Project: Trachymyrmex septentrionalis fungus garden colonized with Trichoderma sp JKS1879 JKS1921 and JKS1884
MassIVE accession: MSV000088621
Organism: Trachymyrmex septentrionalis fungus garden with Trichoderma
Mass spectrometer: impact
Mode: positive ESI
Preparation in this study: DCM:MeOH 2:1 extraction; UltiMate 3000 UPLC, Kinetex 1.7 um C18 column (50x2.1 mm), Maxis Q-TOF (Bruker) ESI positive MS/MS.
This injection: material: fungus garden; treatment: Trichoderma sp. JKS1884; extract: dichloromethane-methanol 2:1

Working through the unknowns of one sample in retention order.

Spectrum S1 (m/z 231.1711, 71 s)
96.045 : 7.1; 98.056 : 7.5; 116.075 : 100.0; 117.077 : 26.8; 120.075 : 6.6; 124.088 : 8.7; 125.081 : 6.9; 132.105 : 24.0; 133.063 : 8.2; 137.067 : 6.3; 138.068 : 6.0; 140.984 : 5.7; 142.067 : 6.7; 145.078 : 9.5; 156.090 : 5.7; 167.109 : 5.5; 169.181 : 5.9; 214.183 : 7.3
Formula: undetermined. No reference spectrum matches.

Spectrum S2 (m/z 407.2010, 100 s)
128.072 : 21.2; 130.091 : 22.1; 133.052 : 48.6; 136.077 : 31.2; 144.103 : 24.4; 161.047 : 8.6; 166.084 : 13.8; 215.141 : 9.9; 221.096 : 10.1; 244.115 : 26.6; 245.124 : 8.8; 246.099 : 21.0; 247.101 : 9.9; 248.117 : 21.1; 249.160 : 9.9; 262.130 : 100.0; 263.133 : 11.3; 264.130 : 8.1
Low-mass fragments fit 144.103 C7H14NO2+, 136.077 C8H10NO+, 128.072 C6H10NO2+. Possible markers: 136.077 (tyrosine immonium). Formula: undetermined. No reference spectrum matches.

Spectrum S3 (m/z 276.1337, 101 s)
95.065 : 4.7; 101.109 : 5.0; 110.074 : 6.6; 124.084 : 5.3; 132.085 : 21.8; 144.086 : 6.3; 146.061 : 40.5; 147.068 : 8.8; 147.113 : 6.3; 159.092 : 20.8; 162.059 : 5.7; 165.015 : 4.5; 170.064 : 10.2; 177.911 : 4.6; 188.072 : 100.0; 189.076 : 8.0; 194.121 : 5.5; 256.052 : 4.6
Likely formula C14H17N3O3 ([M+H]+, ion C14H18N3O3+). Class: Carboxylic acids and derivatives. Confidence 0.84.
Possible structures for C14H17N3O3 [M+H]+ (probability): 0.38 Alanyl-tryptophan, CC(N)C(=O)NC(Cc1c[nH]c2ccccc12)C(=O)O; 0.04 2-(ethylcarbamoylamino)-3-(1H-indol-3-yl)propanoic acid, CCNC(=O)NC(Cc1c[nH]c2ccccc12)C(=O)O; 0.03 2-(3-aminopropanoylamino)-3-(1H-indol-3-yl)propanoic acid, NCCC(=O)NC(Cc1c[nH]c2ccccc12)C(=O)O (in silico); 0.55 something else

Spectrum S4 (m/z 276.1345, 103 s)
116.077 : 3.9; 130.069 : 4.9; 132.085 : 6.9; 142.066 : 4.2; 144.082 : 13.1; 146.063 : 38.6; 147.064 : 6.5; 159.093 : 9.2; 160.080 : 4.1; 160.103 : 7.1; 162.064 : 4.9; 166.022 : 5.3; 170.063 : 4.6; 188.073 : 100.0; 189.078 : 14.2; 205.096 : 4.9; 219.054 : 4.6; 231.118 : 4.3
Likely formula C14H17N3O3 ([M+H]+, ion C14H18N3O3+). This scan alone may not settle the call. Confidence 0.78.
Possible structures for C14H17N3O3 [M+H]+ (probability): 0.27 Alanyl-tryptophan, CC(N)C(=O)NC(Cc1c[nH]c2ccccc12)C(=O)O; 0.03 2-(ethylcarbamoylamino)-3-(1H-indol-3-yl)propanoic acid, CCNC(=O)NC(Cc1c[nH]c2ccccc12)C(=O)O; 0.70 something else

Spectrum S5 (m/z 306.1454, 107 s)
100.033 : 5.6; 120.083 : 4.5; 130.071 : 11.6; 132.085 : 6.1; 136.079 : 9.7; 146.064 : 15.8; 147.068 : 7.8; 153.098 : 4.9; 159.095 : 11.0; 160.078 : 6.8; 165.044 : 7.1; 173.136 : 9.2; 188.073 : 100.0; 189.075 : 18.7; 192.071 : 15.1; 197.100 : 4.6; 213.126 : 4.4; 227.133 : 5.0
Formula candidates: C13H25NO5P+, score 0.23. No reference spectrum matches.

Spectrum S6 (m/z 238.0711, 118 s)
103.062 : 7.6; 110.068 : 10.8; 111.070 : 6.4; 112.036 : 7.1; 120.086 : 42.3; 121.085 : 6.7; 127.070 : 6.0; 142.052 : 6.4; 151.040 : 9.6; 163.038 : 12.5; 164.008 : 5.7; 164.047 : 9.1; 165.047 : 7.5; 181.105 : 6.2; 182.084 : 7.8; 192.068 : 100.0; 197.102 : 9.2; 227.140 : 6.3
Precursor loses CH2O2 to 192.068. Likely formula C11H11NO5 ([M+H]+, ion C11H12NO5+). Confidence 0.72.

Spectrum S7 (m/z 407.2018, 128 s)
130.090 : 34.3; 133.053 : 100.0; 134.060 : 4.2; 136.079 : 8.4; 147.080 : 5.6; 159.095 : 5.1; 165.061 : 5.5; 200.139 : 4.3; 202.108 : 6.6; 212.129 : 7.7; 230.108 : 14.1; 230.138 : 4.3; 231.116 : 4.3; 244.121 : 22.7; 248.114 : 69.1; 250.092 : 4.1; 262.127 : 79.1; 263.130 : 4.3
Best ion formula, uncertain: C17H31N2O9+. This scan alone may not settle the call. Confidence 0.67.

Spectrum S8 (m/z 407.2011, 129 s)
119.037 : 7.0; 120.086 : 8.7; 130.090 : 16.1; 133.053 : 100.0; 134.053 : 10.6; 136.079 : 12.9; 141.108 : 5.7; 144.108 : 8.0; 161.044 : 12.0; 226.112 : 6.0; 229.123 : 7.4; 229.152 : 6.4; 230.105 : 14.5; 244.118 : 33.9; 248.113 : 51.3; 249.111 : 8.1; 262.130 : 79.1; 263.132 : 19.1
Best ion formula, uncertain: C17H31N2O9+. This scan alone may not settle the call. Confidence 0.65.

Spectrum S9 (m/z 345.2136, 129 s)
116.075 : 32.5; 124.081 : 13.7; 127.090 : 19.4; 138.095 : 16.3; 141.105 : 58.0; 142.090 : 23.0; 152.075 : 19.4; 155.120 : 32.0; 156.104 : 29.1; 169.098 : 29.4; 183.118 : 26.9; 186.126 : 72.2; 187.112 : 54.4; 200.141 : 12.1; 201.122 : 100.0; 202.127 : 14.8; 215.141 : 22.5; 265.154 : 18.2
Likely formula C15H28N4O5 ([M+H]+, ion C15H29N4O5+).

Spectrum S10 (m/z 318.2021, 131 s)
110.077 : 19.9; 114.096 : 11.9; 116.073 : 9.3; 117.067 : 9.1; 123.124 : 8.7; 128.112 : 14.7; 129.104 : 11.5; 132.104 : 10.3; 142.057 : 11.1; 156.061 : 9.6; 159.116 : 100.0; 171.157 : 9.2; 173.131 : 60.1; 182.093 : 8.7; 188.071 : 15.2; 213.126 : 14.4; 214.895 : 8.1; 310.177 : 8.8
Likely formula C14H27N3O5 ([M+H]+, ion C14H28N3O5+).

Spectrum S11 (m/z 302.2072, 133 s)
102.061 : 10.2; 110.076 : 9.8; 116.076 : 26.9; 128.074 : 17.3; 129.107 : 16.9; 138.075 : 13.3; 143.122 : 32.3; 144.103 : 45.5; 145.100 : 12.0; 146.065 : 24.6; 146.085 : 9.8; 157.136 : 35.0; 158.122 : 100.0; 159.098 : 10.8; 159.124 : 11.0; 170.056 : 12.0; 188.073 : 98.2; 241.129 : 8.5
Best ion formula, uncertain: C14H28N3O4+. This spectrum alone may not be enough to confirm it. Much of the strong signal is not assigned to this ion.

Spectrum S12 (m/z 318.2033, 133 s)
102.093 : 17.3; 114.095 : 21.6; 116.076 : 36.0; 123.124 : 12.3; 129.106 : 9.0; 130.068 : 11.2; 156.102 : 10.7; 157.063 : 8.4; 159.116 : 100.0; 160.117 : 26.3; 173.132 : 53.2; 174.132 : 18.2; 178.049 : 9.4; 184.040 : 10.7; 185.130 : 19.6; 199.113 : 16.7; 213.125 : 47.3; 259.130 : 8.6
Best ion formula, uncertain: C14H28N3O5+. This scan alone may not settle the call.

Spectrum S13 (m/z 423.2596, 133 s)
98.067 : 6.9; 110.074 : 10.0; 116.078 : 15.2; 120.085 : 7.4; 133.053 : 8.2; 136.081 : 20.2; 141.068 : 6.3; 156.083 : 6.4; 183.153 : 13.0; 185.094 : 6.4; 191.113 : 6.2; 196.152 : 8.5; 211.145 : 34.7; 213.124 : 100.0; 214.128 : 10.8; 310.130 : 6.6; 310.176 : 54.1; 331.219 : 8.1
Main product ions: 310.176 C15H24N3O4+, 213.124 C10H17N2O3+, 211.145 C11H19N2O2+, 185.094 C8H13N2O3+, 156.083 C11H10N+, 141.068 C6H9N2O2+. Likely formula C21H34N4O5 ([M+H]+, ion C21H35N4O5+). Confidence 0.81.
Possible structures for C21H34N4O5 [M+H]+ (probability): 0.05 CCC(C)C(N)C(=O)N1CCCC1C(=O)N1CCCC1C(=O)N1CCCC1C(=O)O (in silico); 0.05 CC(C)CC(N)C(=O)N1CCCC1C(=O)N1CCCC1C(=O)N1CCCC1C(=O)O (in silico); 0.90 something else

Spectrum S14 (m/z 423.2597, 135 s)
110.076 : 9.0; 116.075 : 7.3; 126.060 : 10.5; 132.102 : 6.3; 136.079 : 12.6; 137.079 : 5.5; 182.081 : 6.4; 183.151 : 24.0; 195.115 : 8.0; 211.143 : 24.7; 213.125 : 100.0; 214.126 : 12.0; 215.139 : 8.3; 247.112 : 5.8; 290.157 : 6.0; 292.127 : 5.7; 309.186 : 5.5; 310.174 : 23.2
Likely formula C21H34N4O5 ([M+H]+, ion C21H35N4O5+). Class: Polypeptides. This scan alone may not settle the call. Confidence 0.92.
Possible structures for C21H34N4O5 [M+H]+ (probability): 0.11 CC(C)CC(N)C(=O)N1CCCC1C(=O)N1CCCC1C(=O)N1CCCC1C(=O)O (in silico); 0.08 CCC(C)C(N)C(=O)N1CCCC1C(=O)N1CCCC1C(=O)N1CCCC1C(=O)O (in silico); 0.81 something else

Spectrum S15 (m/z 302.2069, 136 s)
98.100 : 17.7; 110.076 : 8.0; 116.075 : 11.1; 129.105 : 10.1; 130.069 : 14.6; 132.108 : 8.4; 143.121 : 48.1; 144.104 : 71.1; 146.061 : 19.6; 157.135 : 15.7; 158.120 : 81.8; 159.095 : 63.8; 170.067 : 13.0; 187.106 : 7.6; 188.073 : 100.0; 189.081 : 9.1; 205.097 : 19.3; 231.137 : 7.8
Low-mass fragments fit 157.135 C8H17N2O+. Formula: undetermined. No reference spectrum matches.

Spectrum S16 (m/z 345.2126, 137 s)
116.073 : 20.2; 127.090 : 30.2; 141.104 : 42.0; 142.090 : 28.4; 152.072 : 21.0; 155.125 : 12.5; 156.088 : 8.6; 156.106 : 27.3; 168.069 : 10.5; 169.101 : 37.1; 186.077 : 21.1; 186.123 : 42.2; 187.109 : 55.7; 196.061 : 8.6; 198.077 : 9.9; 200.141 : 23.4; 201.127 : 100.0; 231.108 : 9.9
Likely formula C15H28N4O5 ([M+H]+, ion C15H29N4O5+). This scan alone may not settle the call. Confidence 0.91.

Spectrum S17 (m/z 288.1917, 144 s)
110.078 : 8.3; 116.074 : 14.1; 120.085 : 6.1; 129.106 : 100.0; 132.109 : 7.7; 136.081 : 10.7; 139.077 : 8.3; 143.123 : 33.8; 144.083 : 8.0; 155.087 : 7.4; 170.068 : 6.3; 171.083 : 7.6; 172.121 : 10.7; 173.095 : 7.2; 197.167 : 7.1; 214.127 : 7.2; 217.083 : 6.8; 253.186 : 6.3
Composition C13H26N3O4+; not identified further. This scan alone may not settle the call. Much of the strong signal is not assigned to this ion.

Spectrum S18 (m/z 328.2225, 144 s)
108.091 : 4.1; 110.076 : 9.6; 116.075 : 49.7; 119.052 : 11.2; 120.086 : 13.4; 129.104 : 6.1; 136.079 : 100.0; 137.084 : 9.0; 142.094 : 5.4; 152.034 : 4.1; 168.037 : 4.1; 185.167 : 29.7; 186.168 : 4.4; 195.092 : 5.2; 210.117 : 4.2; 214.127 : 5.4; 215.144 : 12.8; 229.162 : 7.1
Composition C16H30N3O4+; not identified further. This scan alone may not settle the call. Much of the strong signal is not assigned to this ion.

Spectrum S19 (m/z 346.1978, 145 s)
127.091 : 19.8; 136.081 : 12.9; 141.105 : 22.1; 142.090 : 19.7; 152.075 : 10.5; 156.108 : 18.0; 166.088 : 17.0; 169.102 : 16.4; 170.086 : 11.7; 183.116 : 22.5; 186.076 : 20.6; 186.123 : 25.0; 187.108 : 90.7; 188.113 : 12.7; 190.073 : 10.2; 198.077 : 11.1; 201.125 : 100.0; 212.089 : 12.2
Likely formula C15H27N3O6 ([M+H]+, ion C15H28N3O6+). This scan alone may not settle the call. Confidence 0.93.

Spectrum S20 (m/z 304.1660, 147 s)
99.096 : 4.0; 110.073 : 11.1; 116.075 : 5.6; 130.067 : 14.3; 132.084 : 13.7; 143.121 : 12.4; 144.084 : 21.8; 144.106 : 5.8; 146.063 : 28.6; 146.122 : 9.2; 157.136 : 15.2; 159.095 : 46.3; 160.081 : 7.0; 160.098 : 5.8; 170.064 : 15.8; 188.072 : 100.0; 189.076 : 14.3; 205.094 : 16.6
Composition C16H22N3O3+; not identified further. This scan alone may not settle the call. Much of the strong signal is not assigned to this ion.

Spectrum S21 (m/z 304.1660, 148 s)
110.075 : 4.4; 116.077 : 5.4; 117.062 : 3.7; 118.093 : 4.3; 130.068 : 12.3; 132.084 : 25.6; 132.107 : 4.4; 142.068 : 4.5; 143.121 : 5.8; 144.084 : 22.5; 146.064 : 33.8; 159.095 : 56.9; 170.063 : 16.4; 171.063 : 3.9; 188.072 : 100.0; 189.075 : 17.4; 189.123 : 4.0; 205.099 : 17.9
Composition C16H22N3O3+; not identified further. This scan alone may not settle the call. Much of the strong signal is not assigned to this ion.

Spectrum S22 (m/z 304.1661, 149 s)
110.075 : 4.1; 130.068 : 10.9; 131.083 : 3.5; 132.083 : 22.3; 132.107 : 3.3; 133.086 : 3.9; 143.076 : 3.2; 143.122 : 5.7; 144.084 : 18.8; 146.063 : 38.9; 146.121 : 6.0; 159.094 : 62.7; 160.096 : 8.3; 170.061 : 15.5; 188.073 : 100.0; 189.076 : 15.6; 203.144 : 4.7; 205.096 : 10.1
Composition C16H22N3O3+; not identified further. This scan alone may not settle the call.

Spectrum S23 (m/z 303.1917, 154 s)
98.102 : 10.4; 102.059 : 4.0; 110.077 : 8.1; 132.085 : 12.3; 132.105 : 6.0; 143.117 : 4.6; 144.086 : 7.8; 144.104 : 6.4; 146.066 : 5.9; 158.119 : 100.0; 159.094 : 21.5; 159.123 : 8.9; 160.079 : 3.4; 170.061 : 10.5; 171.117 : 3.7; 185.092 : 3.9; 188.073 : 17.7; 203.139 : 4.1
Likely formula C14H26N2O5 ([M+H]+, ion C14H27N2O5+). This scan alone may not settle the call. Confidence 0.76.

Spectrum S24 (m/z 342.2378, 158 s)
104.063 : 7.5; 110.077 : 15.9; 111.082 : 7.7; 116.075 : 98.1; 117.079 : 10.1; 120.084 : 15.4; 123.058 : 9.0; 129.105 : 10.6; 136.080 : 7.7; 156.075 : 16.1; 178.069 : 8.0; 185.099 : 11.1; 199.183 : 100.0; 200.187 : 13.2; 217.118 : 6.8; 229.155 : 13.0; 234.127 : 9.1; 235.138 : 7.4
Fragments: 229.155 C11H21N2O3+, 217.118 C9H17N2O4+, 199.183 C11H23N2O+, 185.099 C13H13O+. Best ion formula, uncertain: C17H32N3O4+. Much of the strong signal is not assigned to this ion.

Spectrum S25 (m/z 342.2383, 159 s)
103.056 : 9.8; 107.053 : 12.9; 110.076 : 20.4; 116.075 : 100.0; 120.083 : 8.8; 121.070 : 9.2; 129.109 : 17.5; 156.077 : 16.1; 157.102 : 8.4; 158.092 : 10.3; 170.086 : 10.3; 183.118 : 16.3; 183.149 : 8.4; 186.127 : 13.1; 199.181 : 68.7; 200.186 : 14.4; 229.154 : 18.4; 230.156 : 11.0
Likely formula C17H31N3O4 ([M+H]+, ion C17H32N3O4+).
